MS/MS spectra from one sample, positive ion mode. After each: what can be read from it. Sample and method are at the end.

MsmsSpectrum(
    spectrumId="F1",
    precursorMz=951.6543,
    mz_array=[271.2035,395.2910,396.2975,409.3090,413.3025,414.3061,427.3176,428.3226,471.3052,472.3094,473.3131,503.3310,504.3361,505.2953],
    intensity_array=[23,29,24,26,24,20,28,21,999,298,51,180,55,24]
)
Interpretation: Tentative composition C54H90N2NaO10+. The selected precursor is its M+2 isotope peak. (p = 0.68). Eluted at 341 s.

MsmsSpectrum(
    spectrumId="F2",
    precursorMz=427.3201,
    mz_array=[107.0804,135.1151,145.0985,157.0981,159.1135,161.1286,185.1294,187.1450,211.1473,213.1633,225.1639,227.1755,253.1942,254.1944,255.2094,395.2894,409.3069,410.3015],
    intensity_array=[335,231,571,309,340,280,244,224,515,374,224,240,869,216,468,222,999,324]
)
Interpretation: The ion is C28H43O3+. Eluted at 347 s.

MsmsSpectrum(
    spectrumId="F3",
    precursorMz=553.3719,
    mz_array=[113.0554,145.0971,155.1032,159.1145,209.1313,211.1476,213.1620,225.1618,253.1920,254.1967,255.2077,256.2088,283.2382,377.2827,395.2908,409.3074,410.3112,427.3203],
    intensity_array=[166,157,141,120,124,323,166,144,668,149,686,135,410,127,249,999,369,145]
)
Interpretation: The ion is C31H53O8+. A better scan would help confirm this. Some main peaks are unassigned, so the spectrum may be mixed. Eluted at 353 s.

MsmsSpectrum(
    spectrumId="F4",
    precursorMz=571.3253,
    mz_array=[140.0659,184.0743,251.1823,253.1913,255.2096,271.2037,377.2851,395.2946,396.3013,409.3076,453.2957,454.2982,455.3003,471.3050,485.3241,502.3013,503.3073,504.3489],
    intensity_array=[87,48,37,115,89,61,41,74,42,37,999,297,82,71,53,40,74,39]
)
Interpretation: Tentative composition C28H52NaO8S+. This ion alone may not settle the call. (p = 0.61). Eluted at 359 s.
Peak assignments: 395.2946: C22H44NaO2S+; 503.3073: C26H47O7S+ (C2H5NaO lost)

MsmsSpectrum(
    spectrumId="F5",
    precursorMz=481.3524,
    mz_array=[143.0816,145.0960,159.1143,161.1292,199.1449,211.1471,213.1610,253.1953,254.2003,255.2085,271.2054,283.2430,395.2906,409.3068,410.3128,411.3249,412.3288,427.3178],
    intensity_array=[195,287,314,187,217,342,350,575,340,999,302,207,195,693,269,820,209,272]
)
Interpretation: Tentatively COC(=O)C(C)CCC(O)C(C)C1CCC2C3C(O)CC4CC(O)CCC4(C)C3CC(O)C12C or a related isomer (C28H48O6, [M+H]+). Eluted at 376 s.

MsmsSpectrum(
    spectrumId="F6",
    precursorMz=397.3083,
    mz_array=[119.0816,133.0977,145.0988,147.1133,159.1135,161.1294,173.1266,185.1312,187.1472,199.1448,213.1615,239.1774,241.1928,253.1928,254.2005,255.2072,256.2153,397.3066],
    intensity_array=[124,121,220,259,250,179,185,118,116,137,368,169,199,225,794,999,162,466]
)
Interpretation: The ion is C27H41O2+. A better scan would help confirm this. Some main peaks are unassigned, so the spectrum may be mixed. Eluted at 379 s.

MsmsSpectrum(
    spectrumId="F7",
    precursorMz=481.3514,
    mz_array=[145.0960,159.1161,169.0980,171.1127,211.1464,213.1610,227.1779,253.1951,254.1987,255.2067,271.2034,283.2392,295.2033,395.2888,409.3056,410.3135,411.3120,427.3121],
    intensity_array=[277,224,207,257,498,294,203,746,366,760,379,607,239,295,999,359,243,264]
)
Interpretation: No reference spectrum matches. No formula scored well. By mass alone: 145.0960 C6H13N2O2+. Eluted at 385 s.

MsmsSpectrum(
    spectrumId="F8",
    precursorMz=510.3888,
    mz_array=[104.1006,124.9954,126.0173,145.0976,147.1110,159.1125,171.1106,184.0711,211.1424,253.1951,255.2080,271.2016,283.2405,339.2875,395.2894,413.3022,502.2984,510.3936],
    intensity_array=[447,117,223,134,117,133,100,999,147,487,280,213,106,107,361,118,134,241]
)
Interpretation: The ion is C26H57NO6P+. A better scan would help confirm this. Some main peaks are unassigned, so the spectrum may be mixed. Eluted at 395 s.

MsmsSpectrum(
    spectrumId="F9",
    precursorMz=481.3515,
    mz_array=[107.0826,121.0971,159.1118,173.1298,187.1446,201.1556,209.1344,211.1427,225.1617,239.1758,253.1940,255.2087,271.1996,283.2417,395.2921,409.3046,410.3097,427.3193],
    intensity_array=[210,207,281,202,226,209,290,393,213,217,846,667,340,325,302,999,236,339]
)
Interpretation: Tentative composition C24H51NO6P+. The selected precursor is its M+1 isotope peak. (p = 0.53). Eluted at 397 s.

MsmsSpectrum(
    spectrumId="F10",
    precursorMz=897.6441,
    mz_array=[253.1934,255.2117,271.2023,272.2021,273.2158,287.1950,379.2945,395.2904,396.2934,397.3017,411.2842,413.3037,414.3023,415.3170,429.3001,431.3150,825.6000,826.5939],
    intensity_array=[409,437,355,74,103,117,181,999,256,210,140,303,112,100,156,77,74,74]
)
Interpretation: Tentative composition C54H89O10+. (p = 0.61). Eluted at 402 s.
Peak assignments: 255.2117: C19H27+; 395.2904: C27H39O2+; 413.3037: C27H41O3+; 415.3170: C27H43O3+; 429.3001: C27H41O4+; 431.3150: C27H43O4+; 825.6000: C54H81O6+ (H8O4 lost)
Chance of each structure for C27H44O5 [2M+H]+: CC1CCC(C(C)C2CCC3C4C(O)CC5CC(O)CCC5(C)C4CC(O)C23C)OC1=O, p=0.08; CC(=CCCC(C)C1CCC2C3C(O)CC4CC(O)CCC4(C)C3CC(O)C12C)C(=O)O, p=0.07; other, p=0.85

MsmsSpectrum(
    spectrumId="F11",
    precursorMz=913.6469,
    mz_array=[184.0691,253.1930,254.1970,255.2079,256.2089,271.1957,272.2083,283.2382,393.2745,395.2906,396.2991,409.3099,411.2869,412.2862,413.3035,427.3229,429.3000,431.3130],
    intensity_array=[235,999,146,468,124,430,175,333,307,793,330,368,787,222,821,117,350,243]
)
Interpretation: Tentative composition C58H89O8+. A better scan would help confirm this. (p = 0.81). Eluted at 408 s.
Peak assignments: 255.2079: C19H27+; 393.2745: C27H37O2+; 395.2906: C27H39O2+; 409.3099: C28H41O2+; 411.2869: C27H39O3+; 413.3035: C27H41O3+; 427.3229: C28H43O3+; 429.3000: C27H41O4+; 431.3130: C27H43O4+
Chance of each structure for C29H44O4 [2M+H]+: CC(C)=CCCC1=C2C(CC3(C)C2CC(O)C2C4(C)CCC(O)C(C)C4CCC23C)OC1=O, p=0.30; CC1=C2C3=CCC4C5(C)CC(O)C(O)C(C)C5CCC4(C)C3(C)CCC2(C(=O)O)CCC1C, p=0.05; other, p=0.65

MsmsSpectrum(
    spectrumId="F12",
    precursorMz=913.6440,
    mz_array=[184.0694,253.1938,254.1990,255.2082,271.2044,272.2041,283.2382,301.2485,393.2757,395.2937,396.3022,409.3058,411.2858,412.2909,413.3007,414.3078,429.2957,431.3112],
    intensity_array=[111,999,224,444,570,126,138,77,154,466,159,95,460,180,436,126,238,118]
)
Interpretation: Tentative composition C58H89O8+. A better scan would help confirm this. (p = 0.78). Eluted at 409 s.
Peak assignments: 255.2082: C19H27+; 271.2044: C19H27O+; 393.2757: C27H37O2+; 395.2937: C27H39O2+; 409.3058: C28H41O2+; 411.2858: C27H39O3+; 413.3007: C27H41O3+; 429.2957: C27H41O4+; 431.3112: C27H43O4+
Chance of each structure for C29H44O4 [2M+H]+: CC(C)=CCCC1=C2C(CC3(C)C2CC(O)C2C4(C)CCC(O)C(C)C4CCC23C)OC1=O, p=0.30; CC1=C2C3=CCC4C5(C)CC(O)C(O)C(C)C5CCC4(C)C3(C)CCC2(C(=O)O)CCC1C, p=0.05; other, p=0.65

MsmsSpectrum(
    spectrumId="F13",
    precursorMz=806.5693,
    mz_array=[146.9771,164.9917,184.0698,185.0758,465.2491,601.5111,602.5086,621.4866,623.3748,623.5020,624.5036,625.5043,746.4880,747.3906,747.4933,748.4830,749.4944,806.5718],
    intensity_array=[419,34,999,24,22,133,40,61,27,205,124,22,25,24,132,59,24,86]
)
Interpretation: The ion is C46H81NO8P+. Eluted at 434 s.

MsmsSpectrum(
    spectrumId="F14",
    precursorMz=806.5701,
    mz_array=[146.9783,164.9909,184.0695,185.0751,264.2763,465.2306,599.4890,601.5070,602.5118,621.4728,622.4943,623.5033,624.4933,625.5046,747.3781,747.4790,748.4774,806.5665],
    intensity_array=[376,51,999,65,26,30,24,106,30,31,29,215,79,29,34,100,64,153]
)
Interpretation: The ion is C46H81NO8P+. Eluted at 435 s.

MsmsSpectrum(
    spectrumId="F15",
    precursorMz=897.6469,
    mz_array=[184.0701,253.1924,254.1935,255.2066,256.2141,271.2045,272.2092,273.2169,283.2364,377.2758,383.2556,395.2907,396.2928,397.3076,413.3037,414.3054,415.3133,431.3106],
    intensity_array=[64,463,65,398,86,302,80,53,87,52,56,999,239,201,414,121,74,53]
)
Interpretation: Tentative composition C54H89O10+. Class: Steroids and steroid derivatives. (p = 0.61). Eluted at 450 s.
Peak assignments: 271.2045: C19H27O+; 383.2556: C25H35O3+; 395.2907: C27H39O2+; 397.3076: C27H41O2+; 413.3037: C27H41O3+
Chance of each structure for C27H44O5 [2M+H]+: CC1CCC(C(C)C2CCC3C4C(O)CC5CC(O)CCC5(C)C4CC(O)C23C)OC1=O, p=0.08; CC(=CCCC(C)C1CCC2C3C(O)CC4CC(O)CCC4(C)C3CC(O)C12C)C(=O)O, p=0.07; other, p=0.85

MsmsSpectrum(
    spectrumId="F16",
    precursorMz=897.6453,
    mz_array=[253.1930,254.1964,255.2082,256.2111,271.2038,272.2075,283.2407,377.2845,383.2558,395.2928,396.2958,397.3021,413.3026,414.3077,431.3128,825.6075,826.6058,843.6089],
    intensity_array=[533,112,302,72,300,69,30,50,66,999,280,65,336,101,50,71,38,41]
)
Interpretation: Tentative composition C54H89O10+. Class: Steroids and steroid derivatives. (p = 0.61). Eluted at 453 s.
Peak assignments: 255.2082: C19H27+; 271.2038: C19H27O+; 377.2845: C27H37O+; 383.2558: C25H35O3+; 395.2928: C27H39O2+; 413.3026: C27H41O3+; 431.3128: C27H43O4+; 825.6075: C54H81O6+ (H8O4 lost); 843.6089: C54H83O7+ (3 H2O lost)
Chance of each structure for C27H44O5 [2M+H]+: CC1CCC(C(C)C2CCC3C4C(O)CC5CC(O)CCC5(C)C4CC(O)C23C)OC1=O, p=0.08; CC(=CCCC(C)C1CCC2C3C(O)CC4CC(O)CCC4(C)C3CC(O)C12C)C(=O)O, p=0.07; other, p=0.85

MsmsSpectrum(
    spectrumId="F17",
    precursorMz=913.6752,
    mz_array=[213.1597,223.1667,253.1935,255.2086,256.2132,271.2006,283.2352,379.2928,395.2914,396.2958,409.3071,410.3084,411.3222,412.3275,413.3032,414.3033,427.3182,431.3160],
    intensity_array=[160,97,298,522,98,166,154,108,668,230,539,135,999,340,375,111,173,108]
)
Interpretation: Tentative composition C50H97N4O6S2+. This ion alone may not settle the call. (p = 0.63). Eluted at 461 s.
Peak assignments: 213.1597: C11H21N2O2+; 223.1667: C9H23N2O4+; 271.2006: C14H27N2O3+; 283.2352: C16H31N2O2+

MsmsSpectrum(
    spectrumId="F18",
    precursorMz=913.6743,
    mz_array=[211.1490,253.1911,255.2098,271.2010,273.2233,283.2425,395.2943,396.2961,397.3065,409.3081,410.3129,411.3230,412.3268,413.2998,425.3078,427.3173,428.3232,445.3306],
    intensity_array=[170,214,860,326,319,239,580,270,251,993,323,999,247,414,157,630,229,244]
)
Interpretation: Tentative composition C50H97N4O6S2+. This ion alone may not settle the call. (p = 0.64). Eluted at 463 s.
Peak assignments: 211.1490: C16H19+; 255.2098: C19H27+; 271.2010: C14H27N2O3+

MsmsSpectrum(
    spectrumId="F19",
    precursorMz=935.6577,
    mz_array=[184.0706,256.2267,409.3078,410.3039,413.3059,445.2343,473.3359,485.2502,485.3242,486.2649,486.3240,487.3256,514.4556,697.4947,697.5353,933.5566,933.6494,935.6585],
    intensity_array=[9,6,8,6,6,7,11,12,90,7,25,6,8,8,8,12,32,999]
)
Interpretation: C50H96N4NaO6S2+; most likely C25H48N2O3S as [2M+Na]+. No structure assigned. Class: Carboxylic acids and derivatives. This ion alone may not settle the call. (p = 0.80). Eluted at 477 s.
Peak assignments: 256.2267: C15H30NO2+; 935.6585: C50H96N4NaO6S2+ precursor

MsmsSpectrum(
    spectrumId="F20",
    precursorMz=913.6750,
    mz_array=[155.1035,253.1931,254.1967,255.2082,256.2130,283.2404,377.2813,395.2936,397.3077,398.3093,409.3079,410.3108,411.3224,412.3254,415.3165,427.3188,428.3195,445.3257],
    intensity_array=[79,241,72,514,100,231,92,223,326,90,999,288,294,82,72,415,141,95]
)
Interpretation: Tentative composition C50H97N4O6S2+. This ion alone may not settle the call. (p = 0.68). Eluted at 479 s.
Peak assignments: 283.2404: C21H31+

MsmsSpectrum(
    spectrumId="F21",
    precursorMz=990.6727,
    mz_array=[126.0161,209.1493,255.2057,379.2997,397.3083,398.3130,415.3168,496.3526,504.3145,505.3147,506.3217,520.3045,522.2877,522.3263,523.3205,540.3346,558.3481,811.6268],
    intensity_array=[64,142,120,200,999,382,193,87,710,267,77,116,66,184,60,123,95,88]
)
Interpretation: Tentative composition C52H96NO16+. This ion alone may not settle the call. (p = 0.56). Eluted at 484 s.
Peak assignments: 379.2997: C27H39O+; 397.3083: C27H41O2+; 415.3168: C27H43O3+; 505.3147: C29H45O7+; 558.3481: C25H52NO12+; 811.6268: C47H87O10+

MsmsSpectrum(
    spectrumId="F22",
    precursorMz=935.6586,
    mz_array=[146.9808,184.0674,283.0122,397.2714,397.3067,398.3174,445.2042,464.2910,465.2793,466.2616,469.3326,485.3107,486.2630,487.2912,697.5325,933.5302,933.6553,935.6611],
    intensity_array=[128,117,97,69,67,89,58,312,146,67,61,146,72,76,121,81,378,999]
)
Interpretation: C50H96N4NaO6S2+; most likely C25H48N2O3S as [2M+Na]+. No structure assigned. Class: Carboxylic acids and derivatives. This ion alone may not settle the call. (p = 0.83). Eluted at 485 s.
Peak assignments: 146.9808: C4N2NaO3+; 184.0674: C5H11N3NaO3+; 935.6611: C50H96N4NaO6S2+ precursor

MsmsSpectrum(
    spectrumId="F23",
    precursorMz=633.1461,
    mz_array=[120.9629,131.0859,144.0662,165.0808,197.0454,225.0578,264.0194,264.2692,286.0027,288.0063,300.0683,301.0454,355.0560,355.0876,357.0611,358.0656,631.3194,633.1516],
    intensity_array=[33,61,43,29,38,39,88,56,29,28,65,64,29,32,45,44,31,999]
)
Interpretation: Reads as siloxane background ion. A better scan would help confirm this. (p = 0.93). Eluted at 487 s.

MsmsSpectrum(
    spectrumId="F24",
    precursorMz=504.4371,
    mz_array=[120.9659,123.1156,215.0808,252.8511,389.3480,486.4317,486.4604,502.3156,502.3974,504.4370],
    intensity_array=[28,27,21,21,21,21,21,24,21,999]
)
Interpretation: The ion is C30H59NNaO3+. This ion alone may not settle the call. Eluted at 509 s.

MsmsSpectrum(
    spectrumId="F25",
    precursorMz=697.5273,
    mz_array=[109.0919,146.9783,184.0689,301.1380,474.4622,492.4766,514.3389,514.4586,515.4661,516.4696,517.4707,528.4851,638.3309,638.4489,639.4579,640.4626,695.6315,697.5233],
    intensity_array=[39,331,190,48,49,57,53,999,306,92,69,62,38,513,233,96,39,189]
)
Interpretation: C37H75N2NaO6P+; most likely C37H75N2O6P as [M+Na]+. No structure assigned. A better scan would help confirm this. (p = 0.81). Eluted at 509 s.
Peak assignments: 638.4489: C34H66NNaO6P+ (C3H9N lost); 697.5233: C37H75N2NaO6P+ precursor

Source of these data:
Source given for the study: animalia
MS platform: maXis
Preparation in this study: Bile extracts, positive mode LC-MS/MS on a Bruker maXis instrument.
Method: positive mode LC-MS/MS, maXis
Material: bile
Study: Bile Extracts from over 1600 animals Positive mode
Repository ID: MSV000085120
